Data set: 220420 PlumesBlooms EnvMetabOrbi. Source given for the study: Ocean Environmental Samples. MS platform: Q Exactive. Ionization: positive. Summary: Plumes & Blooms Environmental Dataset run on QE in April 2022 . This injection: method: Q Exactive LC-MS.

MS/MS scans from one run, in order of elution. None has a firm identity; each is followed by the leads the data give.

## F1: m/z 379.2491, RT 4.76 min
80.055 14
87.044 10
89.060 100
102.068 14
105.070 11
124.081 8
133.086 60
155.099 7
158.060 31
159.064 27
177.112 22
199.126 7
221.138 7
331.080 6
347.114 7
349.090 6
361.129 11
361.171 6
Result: Ion formula probably C22H35O5+. Confidence 0.74.
Assigned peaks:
  87.044 C4H7O2+
  105.070 C8H9+

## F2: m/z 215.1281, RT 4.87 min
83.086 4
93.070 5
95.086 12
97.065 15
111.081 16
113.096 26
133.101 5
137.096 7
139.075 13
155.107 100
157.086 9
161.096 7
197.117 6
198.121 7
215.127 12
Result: [M+H]+ of C11H18O4; best candidate, uncertain: 8,10-dioxoundecanoic acid, CC(=O)CC(=O)CCCCCCC(=O)O. Likely class: Keto acids and derivatives. Confidence 0.59.
Assigned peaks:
  83.086 C6H11+ loss of C5H8O4
  93.070 C7H9+ loss of C4H10O4
  95.086 C7H11+ loss of C4H8O4
  97.065 C6H9O+ loss of C5H10O3
  111.081 C7H11O+ loss of C4H8O3
  113.096 C7H13O+ loss of C4H6O3
  137.096 C9H13O+ loss of C2H6O3
  139.075 C8H11O2+ loss of C3H8O2
  155.107 C9H15O2+ loss of C2H4O2
  157.086 C8H13O3+ loss of C3H6O
  161.096 C11H13O+ loss of 3 H2O
  197.117 C11H17O3+ loss of H2O
  215.127 C11H19O4+ (precursor)
Chance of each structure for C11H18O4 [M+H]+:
  8,10-dioxoundecanoic acid, CC(=O)CC(=O)CCCCCCC(=O)O, p=59%
  6,8-dioxononyl acetate, CC(=O)CC(=O)CCCCCOC(C)=O, p=3%
  something else, p=38%

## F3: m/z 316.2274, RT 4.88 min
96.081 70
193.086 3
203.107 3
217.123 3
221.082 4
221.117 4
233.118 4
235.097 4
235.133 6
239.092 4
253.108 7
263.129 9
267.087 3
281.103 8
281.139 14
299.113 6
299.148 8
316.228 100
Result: Likely formula C20H29NO2 ([M+H]+, ion C20H30NO2+). Confidence 0.78.
Assigned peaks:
  96.081 C6H10N+
  203.107 C13H15O2+ loss of C7H15N
  217.123 C14H17O2+ loss of C6H13N
  316.228 C20H30NO2+ (precursor)
